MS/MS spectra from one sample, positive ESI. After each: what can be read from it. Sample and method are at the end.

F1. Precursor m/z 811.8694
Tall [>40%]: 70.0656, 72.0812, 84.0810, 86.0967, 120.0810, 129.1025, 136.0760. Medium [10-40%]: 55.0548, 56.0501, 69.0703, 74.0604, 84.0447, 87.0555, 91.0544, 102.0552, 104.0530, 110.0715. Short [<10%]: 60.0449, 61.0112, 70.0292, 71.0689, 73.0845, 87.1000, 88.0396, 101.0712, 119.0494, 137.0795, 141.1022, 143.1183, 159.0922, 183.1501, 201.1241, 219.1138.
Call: By mass alone: 159.0922 C10H11N2+, 136.0760 C8H10NO+, 129.1025 C6H13N2O+, 120.0810 C8H10N+, 110.0715 C5H8N3+, 102.0552 C4H8NO2+, 101.0712 C4H9N2O+, 91.0544 C7H7+, 88.0396 C3H6NO2+, 87.0555 C3H7N2O+, 86.0967 C5H12N+, 84.0810 C5H10N+, 84.0447 C4H6NO+, 74.0604 C3H8NO+, 72.0812 C4H10N+, 70.0656 C4H8N+, 70.0292 C3H4NO+, 69.0703 C5H9+, 60.0449 C2H6NO+, 56.0501 C3H6N+, 55.0548 C4H7+. Commonly read as 136.0760 (tyrosine immonium), 120.0810 (phenylalanine immonium), 110.0715 (histidine immonium), though other structures fit. Retention time: 4.7 min.

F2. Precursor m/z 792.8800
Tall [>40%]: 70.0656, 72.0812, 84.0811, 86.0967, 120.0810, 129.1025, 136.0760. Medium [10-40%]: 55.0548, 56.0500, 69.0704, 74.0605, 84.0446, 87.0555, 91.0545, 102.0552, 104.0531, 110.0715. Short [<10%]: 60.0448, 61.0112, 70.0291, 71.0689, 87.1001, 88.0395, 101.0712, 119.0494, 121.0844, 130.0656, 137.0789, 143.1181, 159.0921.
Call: By mass alone: 159.0921 C10H11N2+, 143.1181 C7H15N2O+, 136.0760 C8H10NO+, 130.0656 C9H8N+, 129.1025 C6H13N2O+, 120.0810 C8H10N+, 110.0715 C5H8N3+, 102.0552 C4H8NO2+, 101.0712 C4H9N2O+, 91.0545 C7H7+, 88.0395 C3H6NO2+, 87.0555 C3H7N2O+, 86.0967 C5H12N+, 84.0811 C5H10N+, 84.0446 C4H6NO+, 74.0605 C3H8NO+, 72.0812 C4H10N+, 70.0656 C4H8N+, 69.0704 C5H9+, 60.0448 C2H6NO+, 56.0500 C3H6N+, 55.0548 C4H7+. Commonly read as 136.0760 (tyrosine immonium), 120.0810 (phenylalanine immonium), 110.0715 (histidine immonium), though other structures fit. Retention time: 4.7 min.

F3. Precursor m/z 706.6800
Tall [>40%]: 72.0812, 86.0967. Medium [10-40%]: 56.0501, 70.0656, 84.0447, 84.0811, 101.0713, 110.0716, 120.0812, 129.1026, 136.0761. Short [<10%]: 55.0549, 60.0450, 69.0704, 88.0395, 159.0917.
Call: By mass alone: 159.0917 C10H11N2+, 136.0761 C8H10NO+, 129.1026 C6H13N2O+, 120.0812 C8H10N+, 110.0716 C5H8N3+, 101.0713 C4H9N2O+, 86.0967 C5H12N+, 84.0811 C5H10N+, 84.0447 C4H6NO+, 72.0812 C4H10N+, 70.0656 C4H8N+, 69.0704 C5H9+, 56.0501 C3H6N+, 55.0549 C4H7+. Commonly read as 120.0812 (phenylalanine immonium), 110.0716 (histidine immonium), 86.0967 (leucine or isoleucine immonium), though other structures fit. Candidate ion formulas, none certain: C44H88N3O3+, score 0.13. Retention time: 5.5 min.

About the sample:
Organism or sample type: Mus musculus
Mass spectrometer: Q Exactive
Extract: methanol-water (1:1)
Method: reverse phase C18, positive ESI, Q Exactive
Material: stomach
Project: ABX 3D Mouse Plates 1-16
